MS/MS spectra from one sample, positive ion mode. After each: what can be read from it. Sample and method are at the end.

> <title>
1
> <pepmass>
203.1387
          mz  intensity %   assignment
     86.0580           11    C4H8NO+
     93.0575           10
    132.1008           40 C6H14NO2+ (loss of C3H5NO)
    132.1337            4
    133.0969           12 C5H13N2O2+ (loss of C4H6O)
    157.1323           23 C8H17N2O+ (loss of CH2O2)
    162.0085           11
    179.9618            7
    185.1205           10
    203.1390          100 C9H19N2O3+ precursor
$$$$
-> Tentatively Ala-Ile, CCC(C)C(NC(=O)C(C)N)C(=O)O or a related isomer (C9H18N2O3, [M+H]+). Likely class: Carboxylic acids and derivatives. (p = 0.57). RT = 0.8 min.
Candidates for C9H18N2O3 [M+H]+, with the chance of each: Ala-Ile, CCC(C)C(NC(=O)C(C)N)C(=O)O, p=0.57; something else, p=0.43

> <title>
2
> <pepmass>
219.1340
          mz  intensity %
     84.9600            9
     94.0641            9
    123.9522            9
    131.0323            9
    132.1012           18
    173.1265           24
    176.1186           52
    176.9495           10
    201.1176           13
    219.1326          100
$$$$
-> The ion is C9H19N2O4+. A better scan would help confirm this. RT = 0.8 min

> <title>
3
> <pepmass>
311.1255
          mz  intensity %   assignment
     85.1020           31     C6H13+
    116.0692           21  C5H10NO2+
    129.0620           16
    137.0795           23   C5H13O4+
    165.0545          100    C9H9O3+
    182.0751           40
    182.9079           16
    233.9296           15
    309.1159           14
    311.1256          100 C14H19N2O6+ precursor
$$$$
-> [M+H]+ of C14H18N2O6; best candidate, uncertain: Glutamyltyrosine, NC(CCC(=O)NC(Cc1ccc(O)cc1)C(=O)O)C(=O)O. Likely class: Carboxylic acids and derivatives. A better scan would help confirm this. (p = 0.50). RT = 0.8 min.
Candidates for C14H18N2O6 [M+H]+, with the chance of each: Glutamyltyrosine, NC(CCC(=O)NC(Cc1ccc(O)cc1)C(=O)O)C(=O)O, p=0.50; alpha-Glutamyl-Tyrosine, NC(CCC(=O)O)C(=O)NC(Cc1ccc(O)cc1)C(=O)O, p=0.07; something else, p=0.43

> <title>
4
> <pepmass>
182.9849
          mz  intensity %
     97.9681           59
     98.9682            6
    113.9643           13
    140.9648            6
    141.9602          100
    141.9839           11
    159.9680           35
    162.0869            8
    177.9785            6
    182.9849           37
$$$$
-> Likely inorganic or metal-containing ion. (p = 0.80). RT = 0.8 min

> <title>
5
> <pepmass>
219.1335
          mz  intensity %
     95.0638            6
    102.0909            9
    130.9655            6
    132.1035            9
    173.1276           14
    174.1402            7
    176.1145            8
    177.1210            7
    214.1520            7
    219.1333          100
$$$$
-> The ion is C9H19N2O4+. A better scan would help confirm this. RT = 0.8 min

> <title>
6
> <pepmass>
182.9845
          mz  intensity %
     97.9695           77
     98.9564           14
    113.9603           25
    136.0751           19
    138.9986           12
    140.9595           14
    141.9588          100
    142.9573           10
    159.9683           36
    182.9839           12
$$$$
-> Likely inorganic or metal-containing ion. (p = 0.80). RT = 0.8 min

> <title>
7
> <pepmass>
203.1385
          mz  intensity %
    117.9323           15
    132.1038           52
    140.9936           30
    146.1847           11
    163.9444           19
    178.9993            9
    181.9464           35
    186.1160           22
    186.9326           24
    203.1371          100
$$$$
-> The ion is C9H19N2O3+. A better scan would help confirm this. Some main peaks are unassigned, so the spectrum may be mixed. RT = 0.8 min

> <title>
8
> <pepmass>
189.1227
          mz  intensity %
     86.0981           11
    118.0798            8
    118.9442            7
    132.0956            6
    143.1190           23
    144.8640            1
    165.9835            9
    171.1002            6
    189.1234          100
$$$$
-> Ion C8H17N2O3+, likely [M+H]+ of C8H16N2O3; structure open. RT = 0.8 min

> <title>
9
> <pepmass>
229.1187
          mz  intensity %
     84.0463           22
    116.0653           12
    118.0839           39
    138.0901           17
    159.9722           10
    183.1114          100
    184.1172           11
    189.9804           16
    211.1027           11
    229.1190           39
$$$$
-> The ion is C10H17N2O4+. A better scan would help confirm this. RT = 0.8 min

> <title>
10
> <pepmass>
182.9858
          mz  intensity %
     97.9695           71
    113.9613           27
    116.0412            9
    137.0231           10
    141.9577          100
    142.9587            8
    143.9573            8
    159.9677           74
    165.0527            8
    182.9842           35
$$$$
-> Likely inorganic or metal-containing ion. (p = 0.80). RT = 0.9 min

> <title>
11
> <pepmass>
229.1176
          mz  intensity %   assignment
     84.0437           20    C4H6NO+
    116.0694           13  C5H10NO2+
    118.0859           33  C5H12NO2+
    128.9548            8
    141.9563            6
    155.1183            8 C8H15N2O+ (loss of C2H2O3)
    163.9398            6
    183.1127          100 C9H15N2O2+ (loss of CH2O2)
    211.1046           27
    229.1187           84 C10H17N2O4+ precursor
$$$$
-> Tentatively Pyroglutamylvaline, CC(C)C(NC(=O)C1CCC(=O)N1)C(=O)O or a related isomer (C10H16N2O4, [M+H]+). Likely class: Carboxylic acids and derivatives. A better scan would help confirm this. (p = 0.50). RT = 0.9 min.
Candidates for C10H16N2O4 [M+H]+, with the chance of each: Pyroglutamylvaline, CC(C)C(NC(=O)C1CCC(=O)N1)C(=O)O, p=0.17; something else, p=0.83

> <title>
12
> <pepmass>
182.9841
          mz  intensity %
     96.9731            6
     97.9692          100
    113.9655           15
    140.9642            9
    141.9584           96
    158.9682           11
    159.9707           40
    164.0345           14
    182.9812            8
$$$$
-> Likely inorganic or metal-containing ion. (p = 0.80). RT = 0.9 min

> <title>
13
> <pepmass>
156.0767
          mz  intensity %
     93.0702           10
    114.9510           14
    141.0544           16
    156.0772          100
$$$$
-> The ion is C6H10N3O2+. A better scan would help confirm this. RT = 0.9 min

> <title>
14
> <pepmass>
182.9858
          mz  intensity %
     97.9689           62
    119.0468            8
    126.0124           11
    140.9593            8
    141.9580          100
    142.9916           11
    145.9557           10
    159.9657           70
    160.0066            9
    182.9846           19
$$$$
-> Likely inorganic or metal-containing ion. (p = 0.80). RT = 0.9 min

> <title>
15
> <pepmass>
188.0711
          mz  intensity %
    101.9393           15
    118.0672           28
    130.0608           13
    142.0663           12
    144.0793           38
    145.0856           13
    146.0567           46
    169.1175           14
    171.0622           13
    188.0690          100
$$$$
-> The ion is C11H10NO2+. RT = 1.0 min

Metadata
Species: Homo sapiens
MS platform: maXis
Preparation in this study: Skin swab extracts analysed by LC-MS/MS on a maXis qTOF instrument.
Material: skin swab extract
Study: skin swabs
Keywords: skin swabs, lesions
